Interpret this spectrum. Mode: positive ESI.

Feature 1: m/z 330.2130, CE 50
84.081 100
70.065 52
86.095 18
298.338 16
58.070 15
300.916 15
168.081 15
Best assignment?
Likely formula C14H27N5O4 ([M+H]+, ion C14H28N5O4+). This scan alone may not settle the call. It comes off at 17.0 min.
Fragment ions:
70.065 = C4H8N+
84.081 = C5H10N+
168.081 = C12H10N+

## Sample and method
Species: Escherichia coli
MS platform: Thermo Orbitrap Exploris 240
Strain: clinical isolate
Dose: 4x MIC
Material: culture supernatant
Time: 2 h
Title: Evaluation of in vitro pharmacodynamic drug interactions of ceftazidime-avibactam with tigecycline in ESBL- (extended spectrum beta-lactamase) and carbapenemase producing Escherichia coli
